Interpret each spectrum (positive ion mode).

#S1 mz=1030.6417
267.163; 148 C9H23N4O5+,
304.224; 85,
320.231; 146,
346.191; 68,
365.244; 58,
375.271; 190,
391.265; 357,
392.271; 169,
463.248; 160,
481.260; 267,
482.255; 89,
544.364; 202,
545.366; 86,
591.383; 63,
594.343; 399,
595.346; 108,
605.318; 57,
620.321; 72,
643.440; 248,
644.427; 69,
688.462; 64,
698.467; 72,
707.428; 346,
708.428; 121,
713.495; 62,
714.479; 403,
715.483; 201,
716.484; 100,
786.458; 294,
787.449; 149,
804.472; 162,
805.472; 158,
917.549; 297,
918.541; 254,
918.584; 101,
1030.635; 1000 C51H89N7NaO13+ (precursor)
Result: C51H89N7NaO13+; most likely C51H89N7O13 as [M+Na]+. No structure assigned. Elutes at 164 s.
Ranked candidates for C51H89N7O13 [M+Na]+: Surfactin A, CC(C)CCCCCCCC1CC(=O)NC(CCC(=O)O)C(=O)NC(CC(C)C)C(=O)NC(CC(C)C)C(=O)NC(C(C)C)C(=O)NC(CC(=O)O)C(=O)NC(CC(C)C)C(=O)NC(CC(C)C)C(=O)O1 0.04 | CCC(C)C1NC(=O)C(CC(C)C)NC(=O)C(CC(=O)O)NC(=O)C(C(C)C)NC(=O)C(CC(C)C)NC(=O)C(CC(C)C)NC(=O)C(CCC(=O)O)NC(=O)CC(CCCCCCCC(C)C)OC1=O 0.04 | Gageostatin C, CCC(C)CC(C)CCCC=CC(=O)NC(CCC(=O)O)C(=O)NC(CC(C)C)C(=O)NC(CC(C)C)C(=O)NC(C(=O)NC(CC(=O)O)C(=O)NC(CC(C)C)C(=O)NC(CC(C)C)C(=O)O)C(C)C 0.03 | something else 0.89

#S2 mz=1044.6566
267.163; 120,
320.226; 257 C13H30N5O4+,
360.209; 67,
365.246; 268,
366.243; 76,
391.263; 477,
392.271; 112,
419.251; 80,
463.249; 285,
464.250; 82,
481.263; 382,
482.261; 67,
594.344; 352,
595.341; 138,
604.382; 73,
657.455; 236,
658.465; 109,
685.454; 70,
702.460; 81,
703.482; 104,
707.432; 349,
708.430; 232,
728.484; 295,
729.485; 222,
782.450; 82,
800.467; 258,
801.469; 183,
818.474; 241,
818.509; 198,
819.479; 123,
819.514; 69,
931.569; 328,
932.569; 338,
933.572; 132,
973.651; 65,
1044.648; 1000 C52H91N7NaO13+ (precursor)
Result: Likely Surfactin B, CC(C)CCCCCCCCC1CC(=O)NC(CCC(=O)O)C(=O)NC(CC(C)C)C(=O)NC(CC(C)C)C(=O)NC(C(C)C)C(=O)NC(CC(=O)O)C(=O)NC(CC(C)C)C(=O)NC(CC(C)C)C(=O)O1 or a close isomer (C52H91N7O13, [M+Na]+). A better scan would help confirm this. Elutes at 165 s.
Ranked candidates for C52H91N7O13 [M+Na]+: Surfactin B, CC(C)CCCCCCCCC1CC(=O)NC(CCC(=O)O)C(=O)NC(CC(C)C)C(=O)NC(CC(C)C)C(=O)NC(C(C)C)C(=O)NC(CC(=O)O)C(=O)NC(CC(C)C)C(=O)NC(CC(C)C)C(=O)O1 0.14 | CCC(C)CCCCCCCC1CC(=O)NC(CCC(=O)O)C(=O)NC(CC(C)C)C(=O)NC(CC(C)C)C(=O)NC(C(C)C)C(=O)NC(CC(=O)O)C(=O)NC(CC(C)C)C(=O)NC(CC(C)C)C(=O)O1 0.06 | CCC(C)C1NC(=O)C(CC(C)C)NC(=O)C(CC(=O)O)NC(=O)C(C(C)C)NC(=O)C(CC(C)C)NC(=O)C(CC(C)C)NC(=O)C(CCC(=O)O)NC(=O)CC(CCCCCCCCC(C)C)OC1=O 0.06 | Surfactin, CCCCCCCCCCCC1CC(=O)NC(CCC(=O)O)C(=O)NC(CC(C)C)C(=O)NC(CC(C)C)C(=O)NC(C(C)C)C(=O)NC(CC(=O)O)C(=O)NC(CC(C)C)C(=O)NC(CC(C)C)C(=O)O1 0.05 | something else 0.69

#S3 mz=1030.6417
267.167; 117,
320.226; 283 C13H30N5O4+,
321.228; 66,
365.249; 206,
366.241; 71,
375.270; 92,
391.263; 369,
392.263; 145,
463.249; 348,
464.247; 109,
481.260; 380,
594.341; 593,
595.348; 119,
643.437; 233,
644.444; 101,
662.430; 59,
670.442; 78,
689.447; 171,
690.459; 68,
699.483; 61,
707.428; 417,
708.428; 271,
709.438; 91,
714.469; 356,
715.474; 155,
786.457; 492,
787.465; 168,
788.453; 136,
804.459; 302,
805.461; 153,
806.466; 78,
836.460; 66,
917.547; 397,
918.549; 232,
919.539; 108,
1030.634; 1000 C51H89N7NaO13+ (precursor)
Result: C51H89N7NaO13+; most likely C51H89N7O13 as [M+Na]+. No structure assigned. Likely class: Peptidomimetics. Elutes at 161 s.
Ranked candidates for C51H89N7O13 [M+Na]+: Surfactin A, CC(C)CCCCCCCC1CC(=O)NC(CCC(=O)O)C(=O)NC(CC(C)C)C(=O)NC(CC(C)C)C(=O)NC(C(C)C)C(=O)NC(CC(=O)O)C(=O)NC(CC(C)C)C(=O)NC(CC(C)C)C(=O)O1 0.21 | CCC(C)CCCCCCC1CC(=O)NC(CCC(=O)O)C(=O)NC(CC(C)C)C(=O)NC(CC(C)C)C(=O)NC(C(C)C)C(=O)NC(CC(=O)O)C(=O)NC(CC(C)C)C(=O)NC(CC(C)C)C(=O)O1 0.09 | CCC(C)CCCCCCCC1CC(=O)NC(CCC(=O)O)C(=O)NC(CC(C)C)C(=O)NC(CC(C)C)C(=O)NC(C(C)C)C(=O)NC(CC(=O)O)C(=O)NC(CC(C)C)C(=O)NC(C(C)C)C(=O)O1 0.08 | CC(C)CCCCCCCCC1CC(=O)NC(CCC(=O)O)C(=O)NC(CC(C)C)C(=O)NC(CC(C)C)C(=O)NC(C(C)C)C(=O)NC(CC(=O)O)C(=O)NC(CC(C)C)C(=O)NC(C(C)C)C(=O)O1 0.08 | something else 0.54

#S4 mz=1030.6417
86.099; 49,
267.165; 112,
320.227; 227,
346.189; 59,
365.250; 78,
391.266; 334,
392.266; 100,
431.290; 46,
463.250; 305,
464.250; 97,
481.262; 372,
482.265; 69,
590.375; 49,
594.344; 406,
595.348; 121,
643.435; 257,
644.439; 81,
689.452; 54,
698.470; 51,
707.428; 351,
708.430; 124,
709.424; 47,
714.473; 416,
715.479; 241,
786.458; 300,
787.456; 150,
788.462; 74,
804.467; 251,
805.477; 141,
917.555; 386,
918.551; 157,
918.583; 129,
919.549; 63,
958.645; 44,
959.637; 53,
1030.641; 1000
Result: C51H89N7NaO13+; most likely C51H89N7O13 as [M+Na]+. No structure assigned. Elutes at 159 s.
Ranked candidates for C51H89N7O13 [M+Na]+: Surfactin A, CC(C)CCCCCCCC1CC(=O)NC(CCC(=O)O)C(=O)NC(CC(C)C)C(=O)NC(CC(C)C)C(=O)NC(C(C)C)C(=O)NC(CC(=O)O)C(=O)NC(CC(C)C)C(=O)NC(CC(C)C)C(=O)O1 0.04 | CCC(C)C1NC(=O)C(CC(C)C)NC(=O)C(CC(=O)O)NC(=O)C(C(C)C)NC(=O)C(CC(C)C)NC(=O)C(CC(C)C)NC(=O)C(CCC(=O)O)NC(=O)CC(CCCCCCCC(C)C)OC1=O 0.04 | Gageostatin C, CCC(C)CC(C)CCCC=CC(=O)NC(CCC(=O)O)C(=O)NC(CC(C)C)C(=O)NC(CC(C)C)C(=O)NC(C(=O)NC(CC(=O)O)C(=O)NC(CC(C)C)C(=O)NC(CC(C)C)C(=O)O)C(C)C 0.03 | something else 0.89

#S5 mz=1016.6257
86.095; 70 C5H12N+,
267.167; 125,
269.106; 58,
320.228; 331,
332.184; 168,
365.256; 166,
366.246; 58,
375.275; 86,
391.271; 542,
392.267; 113,
449.231; 79,
463.249; 340,
464.248; 60,
481.264; 469,
482.262; 100,
530.354; 82,
576.350; 67,
594.345; 573,
595.352; 120,
596.347; 63,
629.428; 150,
630.430; 77,
674.440; 137,
684.452; 60,
700.468; 451,
701.458; 276,
707.424; 402,
708.429; 188,
772.439; 542,
773.447; 222,
790.448; 466,
791.455; 133,
903.540; 614,
904.537; 316,
905.533; 62,
1016.624; 1000 C50H87N7NaO13+ (precursor)
Result: C50H87N7NaO13+; most likely C50H87N7O13 as [M+Na]+. No structure assigned. Likely class: Peptidomimetics. Elutes at 158 s.

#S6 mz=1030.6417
267.163; 137,
320.228; 375,
348.223; 172,
365.248; 277,
366.248; 83,
368.171; 104,
375.272; 114,
391.264; 691,
392.267; 143,
431.279; 91,
463.253; 224,
464.238; 143,
481.262; 494,
482.250; 113,
544.376; 83,
594.341; 596,
595.348; 125,
643.436; 376,
644.431; 84,
688.459; 132,
698.473; 98,
707.423; 455,
708.422; 457,
714.471; 484,
715.476; 321,
716.489; 115,
786.464; 403,
787.456; 217,
788.472; 83,
804.464; 270,
805.474; 208,
917.557; 565,
918.554; 494,
919.537; 88,
1013.604; 93 C51H86N6NaO13+ loss of NH3,
1030.634; 1000 C51H89N7NaO13+ (precursor)
Result: [M+Na]+ of C51H89N7O13; a weak lead is Digyalipopeptide A, CC(C)CCCCCCCCCC1CC(=O)NC(CCC(=O)O)C(=O)NC(C(C)C)C(=O)NC(CC(=O)O)C(=O)NC(CC(C)C)C(=O)NC(C(C)C)C(=O)NC(CC(C)C)C(=O)NC(C(C)C)C(=O)O1 or something close to it. Elutes at 161 s.

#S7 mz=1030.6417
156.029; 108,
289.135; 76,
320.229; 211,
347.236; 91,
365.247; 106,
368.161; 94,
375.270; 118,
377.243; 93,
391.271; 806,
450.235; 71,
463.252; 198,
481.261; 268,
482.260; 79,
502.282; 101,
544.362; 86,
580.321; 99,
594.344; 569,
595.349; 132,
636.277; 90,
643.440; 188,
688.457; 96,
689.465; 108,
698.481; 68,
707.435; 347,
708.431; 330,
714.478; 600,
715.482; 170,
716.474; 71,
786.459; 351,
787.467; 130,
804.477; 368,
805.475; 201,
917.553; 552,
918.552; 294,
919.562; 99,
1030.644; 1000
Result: C51H89N7NaO13+; most likely C51H89N7O13 as [M+Na]+. No structure assigned. Elutes at 163 s.
Ranked candidates for C51H89N7O13 [M+Na]+: Surfactin A, CC(C)CCCCCCCC1CC(=O)NC(CCC(=O)O)C(=O)NC(CC(C)C)C(=O)NC(CC(C)C)C(=O)NC(C(C)C)C(=O)NC(CC(=O)O)C(=O)NC(CC(C)C)C(=O)NC(CC(C)C)C(=O)O1 0.08 | Gageostatin C, CCC(C)CC(C)CCCC=CC(=O)NC(CCC(=O)O)C(=O)NC(CC(C)C)C(=O)NC(CC(C)C)C(=O)NC(C(=O)NC(CC(=O)O)C(=O)NC(CC(C)C)C(=O)NC(CC(C)C)C(=O)O)C(C)C 0.05 | CCC(C)C1NC(=O)C(CC(C)C)NC(=O)C(CC(=O)O)NC(=O)C(C(C)C)NC(=O)C(CC(C)C)NC(=O)C(CC(C)C)NC(=O)C(CCC(=O)O)NC(=O)CC(CCCCCCCC(C)C)OC1=O 0.03 | something else 0.84

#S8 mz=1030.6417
267.161; 92 C16H19N4+,
320.228; 224,
347.194; 55,
365.247; 169,
391.267; 438,
392.268; 139,
463.250; 319,
481.257; 260,
482.253; 85,
482.276; 95,
544.370; 75,
580.346; 98,
590.380; 64,
594.344; 405,
595.345; 142,
643.447; 247,
644.433; 108,
688.466; 58,
693.415; 92,
693.438; 80,
698.481; 65,
699.476; 61,
707.437; 446,
708.429; 143,
709.425; 65,
714.474; 466,
715.473; 255,
716.474; 72,
786.460; 278,
787.456; 275,
804.475; 281,
805.472; 112,
917.554; 339,
918.556; 263,
919.562; 98,
1030.639; 1000 C51H89N7NaO13+ (precursor)
Result: C51H89N7NaO13+; most likely C51H89N7O13 as [M+Na]+. No structure assigned. Elutes at 163 s.
Ranked candidates for C51H89N7O13 [M+Na]+: Surfactin A, CC(C)CCCCCCCC1CC(=O)NC(CCC(=O)O)C(=O)NC(CC(C)C)C(=O)NC(CC(C)C)C(=O)NC(C(C)C)C(=O)NC(CC(=O)O)C(=O)NC(CC(C)C)C(=O)NC(CC(C)C)C(=O)O1 0.08 | Gageostatin C, CCC(C)CC(C)CCCC=CC(=O)NC(CCC(=O)O)C(=O)NC(CC(C)C)C(=O)NC(CC(C)C)C(=O)NC(C(=O)NC(CC(=O)O)C(=O)NC(CC(C)C)C(=O)NC(CC(C)C)C(=O)O)C(C)C 0.05 | CCC(C)C1NC(=O)C(CC(C)C)NC(=O)C(CC(=O)O)NC(=O)C(C(C)C)NC(=O)C(CC(C)C)NC(=O)C(CC(C)C)NC(=O)C(CCC(=O)O)NC(=O)CC(CCCCCCCC(C)C)OC1=O 0.03 | something else 0.84

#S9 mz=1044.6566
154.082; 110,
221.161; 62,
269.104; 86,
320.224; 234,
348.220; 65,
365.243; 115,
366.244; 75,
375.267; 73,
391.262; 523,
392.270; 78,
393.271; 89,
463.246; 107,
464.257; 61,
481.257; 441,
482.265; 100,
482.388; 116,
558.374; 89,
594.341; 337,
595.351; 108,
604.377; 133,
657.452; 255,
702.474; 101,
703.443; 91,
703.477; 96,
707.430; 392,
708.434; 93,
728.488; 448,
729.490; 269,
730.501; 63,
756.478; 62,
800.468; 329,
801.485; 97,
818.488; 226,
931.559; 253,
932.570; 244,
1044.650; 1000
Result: Likely Surfactin B, CC(C)CCCCCCCCC1CC(=O)NC(CCC(=O)O)C(=O)NC(CC(C)C)C(=O)NC(CC(C)C)C(=O)NC(C(C)C)C(=O)NC(CC(=O)O)C(=O)NC(CC(C)C)C(=O)NC(CC(C)C)C(=O)O1 or a close isomer (C52H91N7O13, [M+Na]+). Likely class: Peptidomimetics. Elutes at 164 s.

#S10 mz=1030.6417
320.226; 200 C13H30N5O4+,
347.239; 82,
348.221; 91,
365.251; 185,
382.182; 81,
391.262; 608,
392.268; 181,
463.253; 230,
464.255; 93,
481.260; 605,
482.264; 158,
548.352; 69,
594.340; 474,
595.354; 122,
597.351; 103,
643.438; 298,
688.456; 90,
689.453; 155,
699.458; 110,
707.425; 677,
708.423; 304,
709.417; 95,
714.475; 639,
715.470; 304,
716.479; 161,
786.449; 281,
787.466; 340,
787.565; 70,
788.456; 104,
804.466; 367,
805.463; 155,
871.562; 72,
917.550; 439,
918.550; 283,
918.584; 97,
1030.630; 1000 C51H89N7NaO13+ (precursor)
Result: [M+Na]+ of C51H89N7O13; a weak lead is Digyalipopeptide A, CC(C)CCCCCCCCCC1CC(=O)NC(CCC(=O)O)C(=O)NC(C(C)C)C(=O)NC(CC(=O)O)C(=O)NC(CC(C)C)C(=O)NC(C(C)C)C(=O)NC(CC(C)C)C(=O)NC(C(C)C)C(=O)O1 or something close to it. Elutes at 161 s.

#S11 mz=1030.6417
221.164; 138 C13H21N2O+,
278.175; 79 C16H24NO3+,
320.227; 173,
321.219; 152,
346.204; 103,
365.250; 174,
366.251; 127,
391.269; 482,
392.273; 81,
463.246; 311,
480.269; 92,
481.259; 363,
545.378; 93,
594.343; 524,
595.342; 269,
636.264; 73,
637.267; 73,
643.422; 274,
644.439; 99,
688.456; 74,
689.443; 131,
698.474; 76,
707.428; 575,
708.426; 208,
714.474; 402,
715.474; 324,
786.466; 276,
787.462; 140,
787.493; 85,
788.465; 83,
804.469; 387,
805.468; 74,
917.541; 610,
918.553; 260,
958.683; 69,
1030.629; 1000 C51H89N7NaO13+ (precursor)
Result: Ion formula probably C51H89N7NaO13+. Likely class: Peptidomimetics. Elutes at 160 s.
Ranked candidates for C51H89N7O13 [M+Na]+: Surfactin A, CC(C)CCCCCCCC1CC(=O)NC(CCC(=O)O)C(=O)NC(CC(C)C)C(=O)NC(CC(C)C)C(=O)NC(C(C)C)C(=O)NC(CC(=O)O)C(=O)NC(CC(C)C)C(=O)NC(CC(C)C)C(=O)O1 0.10 | CC(C)CCCCCCCCC1CC(=O)NC(CCC(=O)O)C(=O)NC(CC(C)C)C(=O)NC(CC(C)C)C(=O)NC(C(C)C)C(=O)NC(CC(=O)O)C(=O)NC(CC(C)C)C(=O)NC(C(C)C)C(=O)O1 0.04 | CCC(C)CCCCCCCC1CC(=O)NC(CCC(=O)O)C(=O)NC(CC(C)C)C(=O)NC(CC(C)C)C(=O)NC(C(C)C)C(=O)NC(CC(=O)O)C(=O)NC(CC(C)C)C(=O)NC(C(C)C)C(=O)O1 0.04 | something else 0.82

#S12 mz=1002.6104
84.044; 154 C4H6NO+,
164.063; 148,
267.163; 148 C9H23N4O5+,
292.197; 368,
306.212; 151,
337.217; 209,
346.192; 174,
352.216; 202,
363.234; 843,
364.242; 217,
368.173; 262,
377.253; 207,
391.260; 258,
435.221; 429,
453.230; 422,
463.251; 237,
467.239; 198,
544.356; 231,
566.309; 434,
580.336; 210,
594.334; 184,
615.405; 243,
616.409; 278,
660.435; 270,
679.391; 554,
680.388; 276,
686.441; 819,
687.449; 412,
693.405; 236,
758.415; 470,
759.447; 276,
776.437; 340,
777.437; 289,
889.516; 659,
890.528; 548,
1002.600; 1000 C49H85N7NaO13+ (precursor)
Result: [M+Na]+ of C49H85N7O13; a weak lead is CC(C)CCCCCCC1CC(=O)NC(CCC(=O)O)C(=O)NC(CC(C)C)C(=O)NC(CC(C)C)C(=O)NC(C(C)C)C(=O)NC(CC(=O)O)C(=O)NC(CC(C)C)C(=O)NC(C(C)C)C(=O)O1 or something close to it. Likely class: Peptidomimetics. A better scan would help confirm this. Elutes at 155 s.

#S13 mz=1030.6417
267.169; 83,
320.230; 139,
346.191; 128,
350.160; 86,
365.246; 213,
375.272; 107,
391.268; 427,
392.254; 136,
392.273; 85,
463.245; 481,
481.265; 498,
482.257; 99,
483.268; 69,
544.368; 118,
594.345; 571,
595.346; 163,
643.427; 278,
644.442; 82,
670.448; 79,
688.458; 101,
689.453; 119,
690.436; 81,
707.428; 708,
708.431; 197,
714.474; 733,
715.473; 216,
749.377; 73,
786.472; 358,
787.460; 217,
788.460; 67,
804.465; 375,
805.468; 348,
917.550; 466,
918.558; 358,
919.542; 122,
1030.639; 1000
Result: C51H89N7NaO13+; most likely C51H89N7O13 as [M+Na]+. No structure assigned. A better scan would help confirm this. Elutes at 162 s.
Ranked candidates for C51H89N7O13 [M+Na]+: Surfactin A, CC(C)CCCCCCCC1CC(=O)NC(CCC(=O)O)C(=O)NC(CC(C)C)C(=O)NC(CC(C)C)C(=O)NC(C(C)C)C(=O)NC(CC(=O)O)C(=O)NC(CC(C)C)C(=O)NC(CC(C)C)C(=O)O1 0.07 | Gageostatin C, CCC(C)CC(C)CCCC=CC(=O)NC(CCC(=O)O)C(=O)NC(CC(C)C)C(=O)NC(CC(C)C)C(=O)NC(C(=O)NC(CC(=O)O)C(=O)NC(CC(C)C)C(=O)NC(CC(C)C)C(=O)O)C(C)C 0.04 | CCC(C)C1NC(=O)C(CC(C)C)NC(=O)C(CC(=O)O)NC(=O)C(C(C)C)NC(=O)C(CC(C)C)NC(=O)C(CC(C)C)NC(=O)C(CCC(=O)O)NC(=O)CC(CCCCCCCC(C)C)OC1=O 0.03 | something else 0.86

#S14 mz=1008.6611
72.081; 239 C4H10N+,
84.044; 121 C4H6NO+,
86.097; 1000 C5H12N+,
87.099; 71,
102.055; 119 C4H8NO2+,
130.048; 56,
185.165; 44 C10H21N2O+,
199.180; 159 C11H23N2O+,
201.122; 103 C9H17N2O3+,
227.174; 88 C12H23N2O2+,
229.116; 56 C10H17N2O4+,
328.184; 58,
356.238; 42
Result: C51H90N7O13+; most likely C51H89N7O13 as [M+H]+. No structure assigned. Elutes at 166 s.
Ranked candidates for C51H89N7O13 [M+H]+: CC(C)CCCCCCCCC1CC(=O)NC(CCC(=O)O)C(=O)NC(CC(C)C)C(=O)NC(CC(C)C)C(=O)NC(C(C)C)C(=O)NC(CC(=O)O)C(=O)NC(CC(C)C)C(=O)NC(C(C)C)C(=O)O1 0.27 | CCCCCCCCCCCC1CC(=O)NC(CCC(=O)O)C(=O)NC(CC(C)C)C(=O)NC(CC(C)C)C(=O)NC(C(C)C)C(=O)NC(CC(=O)O)C(=O)NC(CC(C)C)C(=O)NC(C(C)C)C(=O)O1 (in silico) 0.05 | CCC(C)CCCCCCCC1CC(=O)NC(CCC(=O)O)C(=O)NC(CC(C)C)C(=O)NC(CC(C)C)C(=O)NC(C(C)C)C(=O)NC(CC(=O)O)C(=O)NC(CC(C)C)C(=O)NC(C(C)C)C(=O)O1 0.04 | something else 0.64

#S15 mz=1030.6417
252.165; 65,
267.164; 94 C9H23N4O5+,
320.225; 290,
346.193; 100,
347.246; 60,
365.253; 109,
375.266; 83,
377.242; 58,
391.266; 680,
392.268; 160,
435.225; 58,
463.250; 227,
481.264; 401,
482.260; 72,
544.360; 72,
594.347; 455,
595.346; 78,
643.435; 249,
644.433; 74,
688.461; 144,
689.454; 92,
698.474; 97,
707.432; 424,
708.430; 179,
714.475; 497,
715.475; 283,
786.453; 471,
787.461; 219,
788.447; 76,
804.467; 360,
805.478; 147,
916.562; 64,
917.554; 505,
918.555; 292,
919.543; 80,
1030.640; 1000 C51H89N7NaO13+ (precursor)
Result: C51H89N7NaO13+; most likely C51H89N7O13 as [M+Na]+. No structure assigned. Elutes at 162 s.
Ranked candidates for C51H89N7O13 [M+Na]+: CCC(C)C1NC(=O)C(CC(C)C)NC(=O)C(CC(=O)O)NC(=O)C(C(C)C)NC(=O)C(CC(C)C)NC(=O)C(CC(C)C)NC(=O)C(CCC(=O)O)NC(=O)CC(CCCCCCCC(C)C)OC1=O 0.10 | CCC(C)CCCCCCC1CC(=O)NC(CCC(=O)O)C(=O)NC(CC(C)C)C(=O)NC(CC(C)C)C(=O)NC(C(C)C)C(=O)NC(CC(=O)O)C(=O)NC(CC(C)C)C(=O)NC(C(C)CC)C(=O)O1 0.04 | Surfactin A, CC(C)CCCCCCCC1CC(=O)NC(CCC(=O)O)C(=O)NC(CC(C)C)C(=O)NC(CC(C)C)C(=O)NC(C(C)C)C(=O)NC(CC(=O)O)C(=O)NC(CC(C)C)C(=O)NC(CC(C)C)C(=O)O1 0.04 | something else 0.82

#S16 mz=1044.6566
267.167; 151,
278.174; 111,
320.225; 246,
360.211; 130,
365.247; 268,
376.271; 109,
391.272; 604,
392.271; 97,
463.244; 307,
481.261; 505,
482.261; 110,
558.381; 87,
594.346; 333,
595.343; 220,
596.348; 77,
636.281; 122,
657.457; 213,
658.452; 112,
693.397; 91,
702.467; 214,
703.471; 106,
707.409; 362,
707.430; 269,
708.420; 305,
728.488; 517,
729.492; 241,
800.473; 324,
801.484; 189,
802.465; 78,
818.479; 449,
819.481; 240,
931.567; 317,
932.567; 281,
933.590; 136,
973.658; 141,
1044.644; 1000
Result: Likely Surfactin B, CC(C)CCCCCCCCC1CC(=O)NC(CCC(=O)O)C(=O)NC(CC(C)C)C(=O)NC(CC(C)C)C(=O)NC(C(C)C)C(=O)NC(CC(=O)O)C(=O)NC(CC(C)C)C(=O)NC(CC(C)C)C(=O)O1 or a close isomer (C52H91N7O13, [M+Na]+). Likely class: Peptidomimetics. Elutes at 166 s.
Ranked candidates for C52H91N7O13 [M+Na]+: Surfactin B, CC(C)CCCCCCCCC1CC(=O)NC(CCC(=O)O)C(=O)NC(CC(C)C)C(=O)NC(CC(C)C)C(=O)NC(C(C)C)C(=O)NC(CC(=O)O)C(=O)NC(CC(C)C)C(=O)NC(CC(C)C)C(=O)O1 0.20 | CCC(C)C1NC(=O)C(CC(C)C)NC(=O)C(CC(=O)O)NC(=O)C(C(C)C)NC(=O)C(CC(C)C)NC(=O)C(CC(C)C)NC(=O)C(CCC(=O)O)NC(=O)CC(CCCCCCCCC(C)C)OC1=O 0.18 | Surfactin, CCCCCCCCCCCC1CC(=O)NC(CCC(=O)O)C(=O)NC(CC(C)C)C(=O)NC(CC(C)C)C(=O)NC(C(C)C)C(=O)NC(CC(=O)O)C(=O)NC(CC(C)C)C(=O)NC(CC(C)C)C(=O)O1 0.08 | CCC(C)CCCCCCCC1CC(=O)NC(CCC(=O)O)C(=O)NC(CC(C)C)C(=O)NC(CC(C)C)C(=O)NC(C(C)C)C(=O)NC(CC(=O)O)C(=O)NC(CC(C)C)C(=O)NC(CC(C)C)C(=O)O1 0.07 | something else 0.47

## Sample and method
Sample origin: Antarctic bacteria
MS platform: Agilent QTOF
Medium: M2
Treatment: lipopolysaccharide (LPS)
Title: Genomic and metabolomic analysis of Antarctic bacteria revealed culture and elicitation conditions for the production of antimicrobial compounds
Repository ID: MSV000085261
